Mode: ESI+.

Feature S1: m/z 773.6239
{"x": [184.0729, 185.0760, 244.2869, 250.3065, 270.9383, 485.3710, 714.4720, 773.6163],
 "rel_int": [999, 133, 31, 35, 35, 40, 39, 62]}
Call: Likely the lipid PC O-36:2 (C44H86NO7P, [M+H]+). The selected precursor is its M+1 isotope peak.

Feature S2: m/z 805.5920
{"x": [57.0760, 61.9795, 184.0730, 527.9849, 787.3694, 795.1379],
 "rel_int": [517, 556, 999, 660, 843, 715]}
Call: The ion is C47H83NO7P+. The selected precursor is its M+1 isotope peak.

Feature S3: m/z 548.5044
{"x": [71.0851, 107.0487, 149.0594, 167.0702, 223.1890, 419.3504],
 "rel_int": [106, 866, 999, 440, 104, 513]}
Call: Likely Irganox 1076, CCCCCCCCCCCCCCCCCCOC(=O)CCc1cc(C(C)(C)C)c(O)c(C(C)(C)C)c1 or a close isomer (C35H62O3, [M+NH4]+). Likely class: Fatty Acyls.
Possible structures for C35H62O3 [M+NH4]+ (probability): Irganox 1076, CCCCCCCCCCCCCCCCCCOC(=O)CCc1cc(C(C)(C)C)c(O)c(C(C)(C)C)c1 80%; other 20%
Annotated peaks: 71.0851 C5H11+; 107.0487 C7H7O+; 149.0594 C9H9O2+; 167.0702 C9H11O3+; 419.3504 C27H47O3+

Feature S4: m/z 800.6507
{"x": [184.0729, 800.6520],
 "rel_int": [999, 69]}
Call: Likely the lipid PC O-38:2 (C46H90NO7P, [M+H]+).
Annotated peaks: 184.0729 C5H15NO4P+; 800.6520 precursor

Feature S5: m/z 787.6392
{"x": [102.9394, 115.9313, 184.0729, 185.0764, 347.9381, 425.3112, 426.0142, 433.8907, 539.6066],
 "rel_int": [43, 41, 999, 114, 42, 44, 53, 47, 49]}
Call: Tentative composition C45H89NO7P+.

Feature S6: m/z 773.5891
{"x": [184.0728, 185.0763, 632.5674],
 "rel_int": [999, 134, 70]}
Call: The ion is C43H83NO8P+. Likely class: Glycerophospholipids. The selected precursor is its M+1 isotope peak.

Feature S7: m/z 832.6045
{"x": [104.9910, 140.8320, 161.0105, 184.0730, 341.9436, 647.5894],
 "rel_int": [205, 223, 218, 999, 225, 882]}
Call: C45H87NO10P+; most likely C45H86NO10P as [M+H]+. No structure assigned. Likely class: Glycerophospholipids.
Annotated peaks: 184.0730 C5H15NO4P+

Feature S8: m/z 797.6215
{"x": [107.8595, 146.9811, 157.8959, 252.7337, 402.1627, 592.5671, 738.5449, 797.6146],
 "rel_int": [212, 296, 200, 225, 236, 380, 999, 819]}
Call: Tentative composition C44H88NNaO7P+. The selected precursor is its M+1 isotope peak.

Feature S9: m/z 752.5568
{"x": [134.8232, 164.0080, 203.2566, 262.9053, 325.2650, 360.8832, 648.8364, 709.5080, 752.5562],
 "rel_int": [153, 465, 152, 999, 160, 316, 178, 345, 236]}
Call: Tentative composition C41H80NNaO7P+. Much of the strong signal is not assigned to this ion.

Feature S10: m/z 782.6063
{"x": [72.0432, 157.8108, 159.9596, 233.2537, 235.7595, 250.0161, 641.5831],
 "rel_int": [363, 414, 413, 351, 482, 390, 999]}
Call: Tentative composition C43H86NNaO7P+. This ion alone may not settle the call.

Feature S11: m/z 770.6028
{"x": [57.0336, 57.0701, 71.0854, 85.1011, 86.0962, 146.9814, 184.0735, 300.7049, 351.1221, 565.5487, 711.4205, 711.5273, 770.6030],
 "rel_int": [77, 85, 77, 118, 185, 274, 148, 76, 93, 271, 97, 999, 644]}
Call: C42H86NNaO7P+; most likely C42H86NO7P as [M+Na]+. No structure assigned. Likely class: Glycerophospholipids.
Annotated peaks: 57.0336 C3H5O+; 57.0701 C4H9+; 71.0854 C5H11+; 85.1011 C6H13+; 86.0962 C5H12N+; 146.9814 C2H5NaO4P+; 711.5273 C39H77NaO7P+ loss of C3H9N; 770.6030 precursor

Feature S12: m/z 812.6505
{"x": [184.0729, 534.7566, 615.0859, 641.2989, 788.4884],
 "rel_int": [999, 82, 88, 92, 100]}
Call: Tentative composition C47H91NO7P+. Likely class: Glycerophospholipids.
Annotated peaks: 184.0729 C5H15NO4P+

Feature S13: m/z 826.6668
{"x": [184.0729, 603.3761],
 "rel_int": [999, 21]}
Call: C48H93NO7P+; most likely C48H92NO7P as [M+H]+. No structure assigned. Likely class: Glycerophospholipids.
Annotated peaks: 184.0729 C5H15NO4P+

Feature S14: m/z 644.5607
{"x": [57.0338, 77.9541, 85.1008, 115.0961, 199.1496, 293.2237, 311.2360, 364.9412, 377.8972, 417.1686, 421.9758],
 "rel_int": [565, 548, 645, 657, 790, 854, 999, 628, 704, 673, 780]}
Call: Tentative composition C41H74NO4+.

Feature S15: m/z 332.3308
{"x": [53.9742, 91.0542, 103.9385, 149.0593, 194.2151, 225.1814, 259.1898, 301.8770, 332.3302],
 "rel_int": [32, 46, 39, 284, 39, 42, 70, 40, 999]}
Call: Tentative composition C23H42N+.

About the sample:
Sample origin: Homo sapiens
Mass spectrometer: Thermo Q Exactive Orbitrap
Extract: butanol-methanol 1:1
Material: prostate cancer cells
Strain: CWR22res
Genotype: THEM6 overexpression
Sample: condition: CWR22res_T6_OE; chromatography: Reversed phase; Acquity CSH C18 (100 x 2.1mm, 1.7um)
Study: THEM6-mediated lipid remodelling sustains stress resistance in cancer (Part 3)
